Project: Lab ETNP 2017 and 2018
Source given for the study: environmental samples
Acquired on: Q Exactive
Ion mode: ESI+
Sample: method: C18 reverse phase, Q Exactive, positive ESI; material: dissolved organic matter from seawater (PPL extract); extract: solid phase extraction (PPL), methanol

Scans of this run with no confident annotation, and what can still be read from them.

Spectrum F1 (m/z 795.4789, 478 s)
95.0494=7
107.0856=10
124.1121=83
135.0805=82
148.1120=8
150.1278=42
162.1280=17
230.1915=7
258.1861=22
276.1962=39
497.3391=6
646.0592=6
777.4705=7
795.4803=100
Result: Fragments with one fitting formula: 162.1280 C11H16N+, 150.1278 C10H16N+, 148.1120 C10H14N+, 135.0805 C9H11O+, 124.1121 C8H14N+, 107.0856 C8H11+, 95.0494 C6H7O+.

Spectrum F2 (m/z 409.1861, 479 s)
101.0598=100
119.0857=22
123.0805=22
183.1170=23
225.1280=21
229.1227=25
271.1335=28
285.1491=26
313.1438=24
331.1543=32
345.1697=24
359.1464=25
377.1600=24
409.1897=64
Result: Losses from the precursor: CH4O to 377.1600, CH2O2 + H2O to 345.1697, C6H12O6 to 229.1227. Ranked ion formulas (unconfirmed): C21H29O8+, score 0.75. Top candidate: [M+H]+ of C21H28O8. If C21H29O8+: fragment formulas: 377.1600 C20H25O7+, 345.1697 C20H25O5+, 331.1543 C19H23O5+, 313.1438 C19H21O4+, 285.1491 C18H21O3+, 271.1335 C17H19O3+, 229.1227 C15H17O2+, 225.1280 C16H17O+, 183.1170 C14H15+, 123.0805 C8H11O+, 119.0857 C9H11+, 101.0598 C5H9O2+.

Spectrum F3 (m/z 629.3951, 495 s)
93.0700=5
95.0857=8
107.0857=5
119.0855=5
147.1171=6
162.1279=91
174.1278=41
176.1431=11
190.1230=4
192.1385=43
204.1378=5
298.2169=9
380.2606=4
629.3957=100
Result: Fragments with one fitting formula: 174.1278 C12H16N+, 162.1279 C11H16N+, 147.1171 C11H15+, 119.0855 C9H11+, 95.0857 C7H11+, 93.0700 C7H9+. Ranked ion formulas (unconfirmed): C39H53N2O5+, score 0.43.

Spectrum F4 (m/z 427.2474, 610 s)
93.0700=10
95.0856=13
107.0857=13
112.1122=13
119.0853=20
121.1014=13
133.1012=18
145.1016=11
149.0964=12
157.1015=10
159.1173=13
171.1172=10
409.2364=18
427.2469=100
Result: Ion formula probably C26H35O5+. (p = 0.85).
Fragment ions: 93.0700 C7H9+; 95.0856 C7H11+; 107.0857 C8H11+; 119.0853 C9H11+; 121.1014 C9H13+; 133.1012 C10H13+; 145.1016 C11H13+; 149.0964 C10H13O+; 157.1015 C12H13+; 159.1173 C12H15+; 171.1172 C13H15+; 409.2364 C26H33O4+ loss of H2O; 427.2469 C26H35O5+ (precursor)

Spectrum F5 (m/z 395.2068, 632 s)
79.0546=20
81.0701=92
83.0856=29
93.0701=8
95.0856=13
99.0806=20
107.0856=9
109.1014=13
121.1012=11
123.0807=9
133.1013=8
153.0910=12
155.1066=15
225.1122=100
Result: Ranked ion formulas (unconfirmed): C21H31O7+, score 0.88. Top candidate: [M+H]+ of C21H30O7. If C21H31O7+: main product ions: 225.1122 C12H17O4+, 155.1066 C9H15O2+, 153.0910 C9H13O2+, 133.1013 C10H13+, 123.0807 C8H11O+, 121.1012 C9H13+, 109.1014 C8H13+, 107.0856 C8H11+, 99.0806 C6H11O+, 95.0856 C7H11+, 93.0701 C7H9+, 83.0856 C6H11+, 81.0701 C6H9+, 79.0546 C6H7+.

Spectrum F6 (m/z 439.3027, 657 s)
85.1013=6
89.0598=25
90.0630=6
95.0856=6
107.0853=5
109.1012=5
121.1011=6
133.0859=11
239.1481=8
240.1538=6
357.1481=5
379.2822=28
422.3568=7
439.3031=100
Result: C23H44NaO6+; most likely C23H44O6 as [M+Na]+. No structure assigned. This scan alone may not settle the call. (p = 0.90).
Fragment ions: 85.1013 C6H13+; 95.0856 C7H11+; 107.0853 C8H11+; 109.1012 C8H13+; 121.1011 C9H13+; 239.1481 C10H23O6+; 379.2822 C21H40NaO4+ loss of C2H4O2; 439.3031 C23H44NaO6+ (precursor)

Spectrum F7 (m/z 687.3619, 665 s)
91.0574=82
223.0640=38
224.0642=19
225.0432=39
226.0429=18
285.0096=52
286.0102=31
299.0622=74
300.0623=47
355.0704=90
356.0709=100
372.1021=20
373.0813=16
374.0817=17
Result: Ion formula probably C34H58NO9P2+. The selected precursor is its M+1 isotope peak. (p = 0.73)

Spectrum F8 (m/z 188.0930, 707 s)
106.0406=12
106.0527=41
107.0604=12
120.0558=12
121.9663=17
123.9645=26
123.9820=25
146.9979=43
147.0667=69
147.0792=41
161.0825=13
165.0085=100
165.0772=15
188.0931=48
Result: Ion formula C9H10N5+; adduct and structure open. This scan alone may not settle the call.
